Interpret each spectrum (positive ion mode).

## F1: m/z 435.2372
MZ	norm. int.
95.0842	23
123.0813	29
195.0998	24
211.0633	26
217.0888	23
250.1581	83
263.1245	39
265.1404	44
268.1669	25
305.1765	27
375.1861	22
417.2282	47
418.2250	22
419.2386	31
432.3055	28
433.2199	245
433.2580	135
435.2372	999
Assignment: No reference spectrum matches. No formula scored well. Mass differences fit H2O to 417.2282. Retention 4.2 min.

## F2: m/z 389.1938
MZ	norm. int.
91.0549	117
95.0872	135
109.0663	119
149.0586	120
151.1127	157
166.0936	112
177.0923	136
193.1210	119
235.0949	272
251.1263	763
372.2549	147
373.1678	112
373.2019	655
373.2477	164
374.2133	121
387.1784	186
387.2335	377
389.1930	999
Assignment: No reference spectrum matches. No formula scored well. Low-mass fragments fit 95.0872 C7H11+. Retention 4.3 min.

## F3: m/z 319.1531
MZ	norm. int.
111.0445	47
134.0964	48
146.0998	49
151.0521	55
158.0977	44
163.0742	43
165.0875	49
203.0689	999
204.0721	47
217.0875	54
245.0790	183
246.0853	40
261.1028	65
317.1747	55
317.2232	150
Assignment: Best ion formula, uncertain: C18H23O5+. This scan alone may not settle the call. Retention 4.3 min.

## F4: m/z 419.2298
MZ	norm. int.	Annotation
81.0344	89	C5H5O+
85.0297	205	C4H5O2+
93.0720	49	C7H9+
99.0449	193	C5H7O2+
103.0397	444	C4H7O3+
109.0280	140	C6H5O2+
125.0964	63	C8H13O+
127.0400	999	C6H7O3+
128.0446	60
163.0785	54
167.0725	50	C9H11O3+
191.1104	61
305.1372	58
351.2144	53
416.3219	109
417.1919	129
417.2330	152
417.2836	62
Assignment: Best ion formula, uncertain: C20H35O9+. Retention 4.4 min.

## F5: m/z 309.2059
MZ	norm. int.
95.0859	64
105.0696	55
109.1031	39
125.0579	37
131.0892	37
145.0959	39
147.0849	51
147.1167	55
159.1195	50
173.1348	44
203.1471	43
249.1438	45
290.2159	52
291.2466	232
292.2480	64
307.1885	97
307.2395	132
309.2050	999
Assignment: Best ion formula, uncertain: C18H29O4+. The call may need more than this one scan. Retention 4.7 min.

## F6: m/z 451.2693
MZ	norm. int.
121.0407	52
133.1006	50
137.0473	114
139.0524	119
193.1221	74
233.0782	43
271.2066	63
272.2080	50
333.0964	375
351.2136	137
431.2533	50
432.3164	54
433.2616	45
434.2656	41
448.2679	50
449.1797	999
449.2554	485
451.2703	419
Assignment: Best ion formula, uncertain: C23H40NaO7+. The call may need more than this one scan. Retention 5.0 min.

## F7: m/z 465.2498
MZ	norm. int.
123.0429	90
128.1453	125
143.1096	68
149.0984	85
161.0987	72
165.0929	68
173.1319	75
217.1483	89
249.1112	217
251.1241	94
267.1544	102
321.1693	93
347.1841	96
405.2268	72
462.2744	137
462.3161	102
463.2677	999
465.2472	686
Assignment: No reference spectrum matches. No formula scored well. Low-mass fragments fit 128.1453 C8H18N+. Retention 5.0 min.

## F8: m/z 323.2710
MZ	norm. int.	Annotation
95.0606	50	C5H7N2+
193.1702	53	C12H21N2+
277.2655	98	C18H33N2+
303.2472	52
305.2605	999	C19H33N2O+
306.2625	232
321.2061	107
323.2712	624	C19H35N2O2+ precursor
Assignment: Likely formula C19H34N2O2 ([M+H]+, ion C19H35N2O2+). Estimated probability 0.77. Retention 5.1 min.

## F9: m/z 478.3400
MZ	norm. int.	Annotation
125.0969	90	C8H13O+
162.0764	113	C6H12NO4+
186.0767	280	C8H12NO4+
204.0882	999	C8H14NO5+
250.2602	107
280.2660	295	C18H34NO+
316.2856	218	C18H38NO3+
322.2766	105
394.2968	233	C23H40NO4+
406.3005	93	C24H40NO4+
424.3081	564	C24H42NO5+
425.3088	136
442.3163	451	C24H44NO6+
443.3231	162
460.3300	115	C24H46NO7+
475.2740	254
476.2727	158
476.3031	131
Assignment: Likely formula C24H47NO8 ([M+H]+, ion C24H48NO8+). This scan alone may not settle the call. Estimated probability 0.91. Retention 5.2 min.

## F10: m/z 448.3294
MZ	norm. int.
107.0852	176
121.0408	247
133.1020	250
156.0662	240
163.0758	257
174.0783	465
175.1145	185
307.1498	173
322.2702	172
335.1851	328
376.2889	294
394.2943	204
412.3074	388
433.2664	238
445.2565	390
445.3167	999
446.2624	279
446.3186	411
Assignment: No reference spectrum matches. No formula scored well. Mass differences fit 2 H2O to 412.3074. Retention 5.2 min.

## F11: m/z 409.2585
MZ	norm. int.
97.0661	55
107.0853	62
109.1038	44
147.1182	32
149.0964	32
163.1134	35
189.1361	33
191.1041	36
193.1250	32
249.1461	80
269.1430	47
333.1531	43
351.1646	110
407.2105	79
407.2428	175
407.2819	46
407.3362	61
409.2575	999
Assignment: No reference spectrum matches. No formula scored well. Low-mass fragments fit 109.1038 C8H13+. Retention 5.4 min.

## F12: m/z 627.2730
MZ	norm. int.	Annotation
171.1044	121	C9H15O3+
213.1150	226	C11H17O4+
227.0598	125
227.1299	527	C12H19O4+
245.0700	126
301.1005	153
439.1678	525	C27H23N2O4+
440.1685	128
453.1825	338	C28H25N2O4+
454.1830	178
457.1785	198	C27H25N2O5+
624.0382	999
624.3760	163
624.4312	150
625.3185	171
625.3569	247
625.4224	121
627.2691	790	C36H39N2O8+ precursor
Assignment: Best ion formula, uncertain: C36H39N2O8+. This ion alone may not settle the call. Estimated probability 0.63. Retention 5.5 min.

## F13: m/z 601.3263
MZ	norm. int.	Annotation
123.0822	275	C8H11O+
125.0980	215	C8H13O+
141.0927	154	C8H13O2+
153.0927	124	C9H13O2+
169.0862	166	C9H13O3+
171.1021	477	C9H15O3+
189.1122	124	C9H17O4+
227.1286	999	C12H19O4+
245.1411	124	C12H21O5+
359.2188	155
395.2083	123	C21H31O7+
397.2243	378	C21H33O7+
413.2195	519	C21H33O8+
414.2216	205
583.3116	321	C30H47O11+
584.3129	136
598.3305	405
599.3365	246
Assignment: Best ion formula, uncertain: C30H49O12+. Estimated probability 0.58. Retention 5.6 min.

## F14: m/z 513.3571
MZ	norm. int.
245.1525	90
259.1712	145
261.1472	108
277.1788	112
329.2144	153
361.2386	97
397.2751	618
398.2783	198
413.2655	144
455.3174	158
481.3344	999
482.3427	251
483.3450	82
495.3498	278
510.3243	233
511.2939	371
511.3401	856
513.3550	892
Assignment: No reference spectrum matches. Tentative formulas, best first: C27H49N2O7+ (score 0.40, explains 81%); C30H50NaO5+ (score 0.12, explains 85%). Mass differences fit H2O to 495.3498, CH4O to 481.3344. Retention 6.4 min.

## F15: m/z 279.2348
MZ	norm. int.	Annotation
67.0553	337	C5H7+
79.0550	190	C6H7+
81.0712	806	C6H9+
91.0544	115	C7H7+
93.0704	287	C7H9+
95.0868	999	C7H11+
105.0716	110	C8H9+
107.0867	107	C8H11+
109.1021	345	C8H13+
119.0867	109	C9H11+
121.1010	131	C9H13+
123.1181	76	C9H15+
131.0870	228	C10H11+
135.1175	176	C10H15+
137.1304	70
149.0991	69
149.1323	74	C11H17+
173.1331	145
Assignment: Probably FA 18:3, C18H30O2, as [M+H]+. Estimated probability 0.81. Retention 6.5 min.

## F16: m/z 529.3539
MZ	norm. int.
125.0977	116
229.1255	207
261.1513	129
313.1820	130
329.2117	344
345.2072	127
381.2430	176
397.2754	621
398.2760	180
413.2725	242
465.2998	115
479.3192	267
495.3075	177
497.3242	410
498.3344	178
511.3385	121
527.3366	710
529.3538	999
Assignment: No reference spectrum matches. Tentative formulas, best first: C30H50NaO6+ (score 0.10, explains 95%). Mass differences fit CH4O to 497.3242. Retention 6.5 min.

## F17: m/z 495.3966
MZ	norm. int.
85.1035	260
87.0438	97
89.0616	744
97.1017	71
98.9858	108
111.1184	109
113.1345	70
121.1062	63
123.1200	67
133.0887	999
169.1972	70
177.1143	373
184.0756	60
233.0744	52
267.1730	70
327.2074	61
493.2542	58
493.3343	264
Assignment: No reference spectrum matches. No formula scored well. Low-mass fragments fit 169.1972 C12H25+, 113.1345 C8H17+, 111.1184 C8H15+, 97.1017 C7H13+, 89.0616 C4H9O2+, 87.0438 C4H7O2+, 85.1035 C6H13+. Retention 6.9 min.

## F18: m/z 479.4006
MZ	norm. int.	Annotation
71.0873	70	C5H11+
85.1025	143	C6H13+
89.0614	494
133.0883	805
147.1206	79
159.1181	71	C12H15+
161.0978	78	C11H13O+
177.1146	249
191.0140	90
219.0084	112
283.1835	151
292.2325	79
303.2043	93
413.3277	76	C24H45O5+
463.3759	96
476.3161	81
476.3661	75
477.3356	999
Assignment: Best ion formula, uncertain: C26H55O7+. Estimated probability 0.51. Retention 7.5 min.
Ranked candidates for C26H54O7 [M+H]+: 3,6,9,12,15,18-Hexaoxadotriacontan-1-ol, CCCCCCCCCCCCCCOCCOCCOCCOCCOCCOCCO: 48%; something else: 52%

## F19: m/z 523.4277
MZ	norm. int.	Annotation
83.0871	174	C6H11+
85.1027	318	C6H13+
89.0608	686
97.1017	135	C7H13+
125.1358	229
133.0877	999
141.1638	148	C10H21+
177.1150	380
178.1173	136
181.1238	166	C11H17O2+
193.1225	194	C12H17O2+
209.1175	139	C12H17O3+
259.1306	135
481.3476	154
489.3383	139
520.3290	142
521.3184	289
521.3542	535
Assignment: Likely formula C28H58O8 ([M+H]+, ion C28H59O8+). This scan alone may not settle the call. Estimated probability 0.77. Retention 7.5 min.
Ranked candidates for C28H58O8 [M+H]+: CCCCCCCCCCCCCCOCCOCCOCCOCCOCCOCCOCCO: 36%; something else: 64%

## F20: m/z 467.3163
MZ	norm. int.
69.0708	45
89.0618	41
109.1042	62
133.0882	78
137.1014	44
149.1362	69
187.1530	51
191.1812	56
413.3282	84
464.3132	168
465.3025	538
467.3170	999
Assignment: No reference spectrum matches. No formula scored well. Low-mass fragments fit 89.0618 C4H9O2+, 69.0708 C5H9+. Retention 7.6 min.

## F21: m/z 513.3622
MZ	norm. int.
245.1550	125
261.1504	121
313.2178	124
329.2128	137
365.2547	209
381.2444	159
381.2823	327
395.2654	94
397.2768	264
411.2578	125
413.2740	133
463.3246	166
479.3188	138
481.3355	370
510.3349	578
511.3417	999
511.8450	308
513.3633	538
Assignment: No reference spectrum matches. Tentative formulas, best first: C32H49O5+ (score 0.86, explains 85%). Assuming C32H49O5+: fragment formulas: 481.3355 C31H45O4+, 479.3188 C31H43O4+, 463.3246 C31H43O3+, 413.2740 C26H37O4+, 411.2578 C26H35O4+, 397.2768 C26H37O3+, 395.2654 C26H35O3+, 381.2823 C26H37O2+, 381.2444 C25H33O3+, 329.2128 C21H29O3+, 313.2178 C21H29O2+, 261.1504 C16H21O3+, 245.1550 C16H21O2+. Mass differences fit CH4O to 481.3355. Retention 7.6 min.

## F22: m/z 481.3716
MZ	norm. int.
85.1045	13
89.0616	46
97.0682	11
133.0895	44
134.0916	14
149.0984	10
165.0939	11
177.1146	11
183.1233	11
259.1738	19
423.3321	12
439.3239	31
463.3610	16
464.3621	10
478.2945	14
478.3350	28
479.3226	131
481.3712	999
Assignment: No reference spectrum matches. No formula scored well. Mass differences fit H2O to 463.3610, C3H6 to 439.3239. Low-mass fragments fit 89.0616 C4H9O2+. Retention 7.6 min.

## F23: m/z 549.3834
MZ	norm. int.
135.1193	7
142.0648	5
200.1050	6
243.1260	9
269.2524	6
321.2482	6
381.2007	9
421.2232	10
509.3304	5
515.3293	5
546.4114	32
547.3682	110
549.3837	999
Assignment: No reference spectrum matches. Tentative formulas, best first: C32H53O7+ (score 0.18, explains 68%). Low-mass fragments fit 135.1193 C10H15+. Retention 7.9 min.

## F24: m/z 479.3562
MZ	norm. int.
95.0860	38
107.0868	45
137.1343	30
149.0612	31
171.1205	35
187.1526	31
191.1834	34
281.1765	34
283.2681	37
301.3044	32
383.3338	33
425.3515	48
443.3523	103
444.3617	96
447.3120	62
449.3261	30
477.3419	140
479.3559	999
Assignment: Best ion formula, uncertain: C30H48NaO3+. This ion alone may not settle the call. Retention 8.0 min.

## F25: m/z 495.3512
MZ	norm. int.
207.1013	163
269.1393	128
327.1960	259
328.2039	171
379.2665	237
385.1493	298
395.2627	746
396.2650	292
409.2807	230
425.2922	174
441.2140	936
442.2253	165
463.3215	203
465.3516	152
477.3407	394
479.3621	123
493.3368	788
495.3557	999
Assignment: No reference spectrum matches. No formula scored well. Mass differences fit H2O to 477.3407. Retention 8.1 min.

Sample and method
Organism: Homo sapiens
Mass spectrometer: maXis
This injection: material: rectal swab; clinical group: pregnant; treatment: before probiotic supplement; method: C18 RP-UHPLC, positive, Bruker maXis Impact
Project: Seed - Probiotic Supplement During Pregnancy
